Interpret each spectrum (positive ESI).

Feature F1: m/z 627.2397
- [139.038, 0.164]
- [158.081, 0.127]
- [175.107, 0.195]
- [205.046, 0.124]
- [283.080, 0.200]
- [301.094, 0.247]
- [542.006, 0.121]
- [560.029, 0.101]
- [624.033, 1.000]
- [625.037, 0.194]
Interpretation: Small ions: 158.081 C7H12NO3+. Retention time: 0.7 min.

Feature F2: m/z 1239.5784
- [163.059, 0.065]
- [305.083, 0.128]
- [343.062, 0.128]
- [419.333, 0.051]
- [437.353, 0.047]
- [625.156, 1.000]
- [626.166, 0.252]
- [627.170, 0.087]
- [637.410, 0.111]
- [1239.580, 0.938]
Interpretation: Ion formula C59H92NaO26+; adduct and structure open. Some main peaks are unassigned, so the spectrum may be mixed. Retention time: 5.8 min.

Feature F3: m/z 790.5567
- [184.073, 1.000] (C5H15NO4P+)
- [185.075, 0.100]
- [219.174, 0.268] (C15H23O+)
- [275.199, 0.056] (C18H27O2+)
- [335.257, 0.207] (C21H35O3+)
- [349.239, 0.060]
- [609.456, 0.122]
- [790.557, 0.128] (precursor)
Interpretation: Likely formula C42H80NO10P ([M+H]+, ion C42H81NO10P+). Class: Glycerophospholipids. Retention time: 9.2 min.

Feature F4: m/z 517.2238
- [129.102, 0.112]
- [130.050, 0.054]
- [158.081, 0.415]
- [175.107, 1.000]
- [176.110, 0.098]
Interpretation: Small ions: 158.081 C7H12NO3+, 130.050 C5H8NO3+. Retention time: 0.3 min.

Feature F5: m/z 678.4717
- [184.073, 1.000] (C5H15NO4P+)
- [185.078, 0.138]
- [678.467, 0.117] (precursor)
Interpretation: Likely the lipid PC 27:1;O (C35H68NO9P, [M+H]+). Retention time: 8.1 min.

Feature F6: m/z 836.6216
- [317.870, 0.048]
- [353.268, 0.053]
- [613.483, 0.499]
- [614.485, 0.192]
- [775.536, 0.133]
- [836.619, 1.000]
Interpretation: Tentative composition C46H87NNaO10+. This ion alone may not settle the call. Retention time: 10.8 min.

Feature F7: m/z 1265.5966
- [131.049, 0.332] (C9H7O+)
- [141.018, 0.292] (C6H5O4+)
- [163.060, 0.679] (C6H11O5+)
- [339.092, 0.462] (C12H19O11+)
- [407.330, 0.390] (C29H43O+)
- [419.331, 0.740] (C30H43O+)
- [420.335, 0.416]
- [437.341, 1.000] (C30H45O2+)
- [438.345, 0.367]
- [497.364, 0.545] (C32H49O4+)
Interpretation: Tentatively CC(=O)OC1C(OC(=O)C=Cc2ccccc2)C(C)(C)CC2C3=CCC4C5(C)CCC(OC6OC(C(=O)O)C(O)C(OC7OCC(O)C(O)C7OC7OCC(O)C(O)C7O)C6OC6OC(CO)C(O)C(O)C6O)C(C)(C)C5CCC4(C)C3(C)CC(O)C21CO or a related isomer (C63H92O26, [M+H]+). Retention time: 6.1 min.

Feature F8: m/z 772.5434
- [184.073, 1.000] (C5H15NO4P+)
- [185.077, 0.102]
- [495.296, 0.256]
- [519.280, 0.176]
- [756.547, 0.121]
- [757.553, 0.088]
- [770.503, 0.162]
- [772.548, 0.202] (precursor)
Interpretation: A weak lead: PC 34:3;O, C42H78NO9P, [M+H]+. A better scan would help confirm this. Retention time: 10.3 min.

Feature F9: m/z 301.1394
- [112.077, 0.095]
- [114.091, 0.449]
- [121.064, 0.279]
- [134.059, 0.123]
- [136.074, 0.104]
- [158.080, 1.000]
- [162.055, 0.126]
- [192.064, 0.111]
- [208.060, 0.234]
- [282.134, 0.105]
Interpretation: Formula candidates: C13H21N2O6+ (score 0.41, explains 68%). Retention time: 0.3 min.

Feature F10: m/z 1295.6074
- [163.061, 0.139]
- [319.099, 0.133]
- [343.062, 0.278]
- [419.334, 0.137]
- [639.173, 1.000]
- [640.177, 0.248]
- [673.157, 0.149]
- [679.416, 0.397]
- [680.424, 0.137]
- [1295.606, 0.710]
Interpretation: Tentative composition C62H96NaO27+. Some main peaks are unassigned, so the spectrum may be mixed. Retention time: 6.0 min.

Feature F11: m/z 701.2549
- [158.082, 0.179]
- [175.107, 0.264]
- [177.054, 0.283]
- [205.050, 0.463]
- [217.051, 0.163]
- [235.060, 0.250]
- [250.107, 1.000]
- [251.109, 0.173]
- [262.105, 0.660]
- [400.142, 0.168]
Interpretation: Formula candidates: C41H35F2N4O5+ (score 0.43, explains 100%). Small ions: 158.082 C7H12NO3+. Retention time: 3.7 min.

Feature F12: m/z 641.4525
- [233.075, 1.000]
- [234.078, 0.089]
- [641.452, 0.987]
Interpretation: Formula candidates: C38H61N2O6+ (score 0.23, explains 66%). Retention time: 11.7 min.

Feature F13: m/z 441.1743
- [123.045, 0.075] (C7H7O2+)
- [139.038, 0.208] (C7H7O3+)
- [147.044, 0.078] (C9H7O2+)
- [151.041, 0.037]
- [163.041, 0.035]
- [165.018, 0.037] (C8H5O4+)
- [165.053, 0.041]
- [179.035, 0.083]
- [185.041, 0.053] (C6H10NaO5+)
- [441.173, 1.000] (precursor)
Interpretation: Tentatively COc1cc(CCCO)ccc1OC(CO)COC1OC(CO)C(O)C(O)C1O or a related isomer (C19H30O10, [M+Na]+). Retention time: 3.0 min.
Chance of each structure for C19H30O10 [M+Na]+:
COc1cc(CCCO)ccc1OC(CO)COC1OC(CO)C(O)C(O)C1O (0.10)
not listed (0.90)

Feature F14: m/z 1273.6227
- [141.018, 0.369] (C6H5O4+)
- [147.064, 0.582] (C6H11O4+)
- [163.060, 1.000] (C6H11O5+)
- [279.108, 0.368] (C11H19O8+)
- [339.090, 0.309] (C12H19O11+)
- [407.331, 0.449] (C29H43O+)
- [419.330, 0.789] (C30H43O+)
- [437.344, 0.351] (C23H49O7+)
- [489.373, 0.663] (C34H49O2+)
- [507.386, 0.667] (C27H55O8+)
Interpretation: Tentatively Floratheasaponin H, CC=C(C)C(=O)OC1C(OC(C)=O)C2(CO)C(OC(C)=O)CC3(C)C(=CCC4C5(C)CCC(OC6OC(C(=O)O)C(O)C(OC7OCC(O)C(O)C7OC7OC(C)C(O)C(O)C7O)C6OC6OC(CO)C(O)C(O)C6O)C(C)(C)C5CCC43C)C2CC1(C)C or a related isomer (C62H96O27, [M+H]+). Class: Prenol lipids. Retention time: 6.0 min.

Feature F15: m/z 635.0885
- [153.018, 0.073] (C7H5O4+)
- [259.020, 0.055]
- [277.034, 1.000] (C13H9O7+)
- [278.036, 0.125]
- [303.013, 0.235]
- [304.013, 0.043]
Interpretation: Likely formula C27H22O18 ([M+H]+, ion C27H23O18+). Retention time: 2.6 min.
Chance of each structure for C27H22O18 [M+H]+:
Corilagin, O=C(OC1OC2COC(=O)c3cc(O)c(O)c(O)c3-c3c(cc(O)c(O)c3O)C(=O)OC(C2O)C1O)c1cc(O)c(O)c(O)c1 (0.30)
Strictinin, O=C(OC1OC2COC(=O)c3cc(O)c(O)c(O)c3-c3c(cc(O)c(O)c3O)C(=O)OC2C(O)C1O)c1cc(O)c(O)c(O)c1 (0.09)
O=C(OC(C(=O)CO)C1OC(=O)c2cc(O)c(O)c(O)c2-c2c(cc(O)c(O)c2O)C(=O)OCC1O)c1cc(O)c(O)c(O)c1 (0.03)
not listed (0.58)

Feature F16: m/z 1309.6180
- [131.047, 0.180] (C7H8NaO+)
- [163.060, 0.194] (C6H11O5+)
- [339.092, 0.161] (C12H19O11+)
- [343.063, 0.237] (C12H16NaO10+)
- [407.330, 0.166] (C29H43O+)
- [419.326, 0.162] (C28H44NaO+)
- [420.335, 0.175] (C28H45NaO+•)
- [639.174, 1.000]
- [640.173, 0.234]
- [1309.624, 0.591] (precursor)
Interpretation: Ion formula C63H98NaO27+; adduct and structure open. This ion alone may not settle the call. Retention time: 6.2 min.

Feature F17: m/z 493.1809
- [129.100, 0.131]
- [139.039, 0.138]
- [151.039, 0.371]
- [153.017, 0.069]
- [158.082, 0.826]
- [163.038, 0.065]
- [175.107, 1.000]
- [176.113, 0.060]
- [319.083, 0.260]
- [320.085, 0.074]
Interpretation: Small ions: 139.039 C7H7O3+. Retention time: 2.9 min.

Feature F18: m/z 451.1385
- [103.053, 0.094]
- [119.048, 0.104] (C8H7O+)
- [120.050, 0.051]
- [131.049, 0.609] (C9H7O+)
- [147.043, 1.000] (C9H7O2+)
- [148.044, 0.097]
- [303.089, 0.169]
- [449.291, 0.053]
Interpretation: Likely formula C25H22O8 ([M+H]+, ion C25H23O8+). Retention time: 5.1 min.

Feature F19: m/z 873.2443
- [139.039, 0.784] (C7H7O3+)
- [147.043, 1.000] (C9H7O2+)
- [153.017, 0.456]
- [163.037, 0.155]
- [287.055, 0.513] (C15H11O6+)
- [288.057, 0.146]
- [309.097, 0.229] (C15H17O7+)
- [391.081, 0.278] (C22H15O7+)
- [392.085, 0.160]
- [593.096, 0.167] (C22H25O19+)
Interpretation: Tentatively CC1OC(Oc2cc(O)c3c(=O)c(OC4OCC(O)C(O)C4OC4OC(COC(=O)C=Cc5ccc(O)cc5)C(O)C(O)C4O)c(-c4ccc(O)cc4)oc3c2)C(O)C(O)C1O or a related isomer (C41H44O21, [M+H]+). Retention time: 4.6 min.

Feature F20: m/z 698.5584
- [250.254, 0.086] (C17H32N+)
- [262.253, 1.000] (C18H32N+)
- [263.256, 0.198]
- [280.257, 0.091]
- [281.273, 0.047]
- [518.491, 0.111] (C34H64NO2+)
- [680.560, 0.047]
Interpretation: A weak lead: HexCer 34:2;O2, C40H75NO8, [M+H]+. Retention time: 10.2 min.

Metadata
Organism or sample type: Camellia sinensis
Acquired on: maXis
Material: dry tea leaves
Extract: ethanol-water (19:1)
Brand: Allegro
Method: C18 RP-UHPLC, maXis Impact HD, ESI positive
Strain: White tea
Treatment: no brewing (dry leaves)
Project: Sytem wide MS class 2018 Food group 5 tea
